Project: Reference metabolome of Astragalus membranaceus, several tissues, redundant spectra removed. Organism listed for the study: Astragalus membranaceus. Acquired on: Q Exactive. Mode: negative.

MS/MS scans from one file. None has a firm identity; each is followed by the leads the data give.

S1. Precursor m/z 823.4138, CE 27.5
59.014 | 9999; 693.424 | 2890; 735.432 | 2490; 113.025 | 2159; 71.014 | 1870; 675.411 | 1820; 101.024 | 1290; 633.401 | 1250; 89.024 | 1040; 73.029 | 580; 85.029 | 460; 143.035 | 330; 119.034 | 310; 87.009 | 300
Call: Low-mass fragments fit 113.025 C5H5O3-, 101.024 C4H5O3-, 89.024 C3H5O3-, 73.029 C3H5O2-, 71.014 C3H3O2-, 59.014 C2H3O2-. Commonly read as 113.025 (hexuronic acid or hexose fragment), though other structures fit.

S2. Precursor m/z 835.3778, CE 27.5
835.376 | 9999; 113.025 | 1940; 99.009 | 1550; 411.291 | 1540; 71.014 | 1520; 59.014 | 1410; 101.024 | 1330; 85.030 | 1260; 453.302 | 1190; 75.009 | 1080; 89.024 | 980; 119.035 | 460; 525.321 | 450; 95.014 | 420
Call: Low-mass fragments fit 113.025 C5H5O3-, 101.024 C4H5O3-, 99.009 C4H3O3-, 95.014 C5H3O2-, 89.024 C3H5O3-, 85.030 C4H5O2-, 75.009 C2H3O3-, 71.014 C3H3O2-, 59.014 C2H3O2-. Commonly read as 113.025 (hexuronic acid or hexose fragment), 89.024 (lactate), though other structures fit.

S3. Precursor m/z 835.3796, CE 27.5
96.960 | 9999 HO4S-; 835.367 | 510; 59.014 | 360; 71.014 | 200; 79.957 | 200; 89.025 | 200
Call: Ion C39H63O17S-, likely [M-H]- of C39H64O17S; structure open. Class: Steroids and steroid derivatives.
Candidates for C39H64O17S [M-H]-, with the chance of each: CCC(C=CC(C)C1C(O)C(OS(=O)(=O)O)C2C1(C)CCC1C3(C)CCC(OC4OCC(O)C(O)C4OC)C=C3C(O)CC12O)CCOC1OCC(O)C(O)C1O 0.21; CC(CCC1(O)OC2CC3C4CC=C5CC(OS(=O)(=O)O)CC(OC6OC(C)C(O)C(O)C6O)C5(C)C4CCC3(C)C2C1C)COC1OC(CO)C(O)C(O)C1O (in silico) 0.05; none of these 0.74

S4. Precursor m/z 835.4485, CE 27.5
59.014 | 9999 C2H3O2-; 141.017 | 6171; 791.460 | 4580 C43H67O13-; 731.437 | 1999 C41H63O11-; 71.014 | 1080 C3H3O2-; 749.449 | 900 C41H65O12-; 715.396 | 890; 101.024 | 880 C4H5O3-; 113.024 | 730 C5H5O3-; 85.029 | 660 C4H5O2-; 835.449 | 650 C44H67O15- precursor; 693.420 | 640; 775.424 | 290; 73.030 | 280
Call: Ion C44H67O15-, likely [M-H]- of C44H68O15; structure open.

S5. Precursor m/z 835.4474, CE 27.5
59.014 | 9999 C2H3O2-; 141.017 | 9237; 791.457 | 1479; 71.014 | 1110 C3H3O2-; 89.024 | 960 C3H5O3-; 775.417 | 870; 715.392 | 470 C36H59O14-; 731.440 | 360; 101.025 | 290; 645.986 | 260; 259.202 | 250; 378.224 | 220; 693.421 | 220; 130.933 | 210
Call: Ion C44H67O15-, likely [M-H]- of C44H68O15; structure open.

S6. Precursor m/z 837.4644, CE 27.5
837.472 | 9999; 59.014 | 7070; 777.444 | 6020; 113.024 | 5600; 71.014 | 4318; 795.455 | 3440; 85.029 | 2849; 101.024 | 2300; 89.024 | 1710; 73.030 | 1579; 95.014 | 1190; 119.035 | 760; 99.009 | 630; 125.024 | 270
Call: Mass differences fit C2H2O to 795.455, C2H4O2 to 777.444. Low-mass fragments fit 119.035 C4H7O4-, 113.024 C5H5O3-, 101.024 C4H5O3-, 99.009 C4H3O3-, 95.014 C5H3O2-, 89.024 C3H5O3-, 85.029 C4H5O2-, 73.030 C3H5O2-, 71.014 C3H3O2-, 59.014 C2H3O2-. Commonly read as 113.024 (hexuronic acid or hexose fragment), 89.024 (lactate), though other structures fit.

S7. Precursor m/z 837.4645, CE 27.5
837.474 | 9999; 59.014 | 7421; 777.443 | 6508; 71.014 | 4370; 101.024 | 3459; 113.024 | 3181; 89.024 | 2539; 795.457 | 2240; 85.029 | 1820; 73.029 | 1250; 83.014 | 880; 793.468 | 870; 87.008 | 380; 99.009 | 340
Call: Mass differences fit C2H2O to 795.457, C2H4O2 to 777.443. Low-mass fragments fit 113.024 C5H5O3-, 101.024 C4H5O3-, 89.024 C3H5O3-, 87.008 C3H3O3-, 85.029 C4H5O2-, 83.014 C4H3O2-, 73.029 C3H5O2-, 71.014 C3H3O2-, 59.014 C2H3O2-. Commonly read as 113.024 (hexuronic acid or hexose fragment), 89.024 (lactate), though other structures fit.

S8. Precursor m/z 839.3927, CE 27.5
751.413 | 9999 C36H63O16-; 59.014 | 9740 C2H3O2-; 691.392 | 6811 C34H59O14-; 113.024 | 5908 C5H5O3-; 709.401 | 5507 C34H61O15-; 71.014 | 4221 C3H3O2-; 89.024 | 3701 C3H5O3-; 101.024 | 3579 C4H5O3-; 85.029 | 2459 C4H5O2-; 649.385 | 2280; 73.029 | 1710 C3H5O2-; 631.373 | 1560 C32H55O12-; 119.035 | 1410 C4H7O4-; 193.051 | 910 C10H9O4-
Call: Best ion formula, uncertain: C38H63O20-.
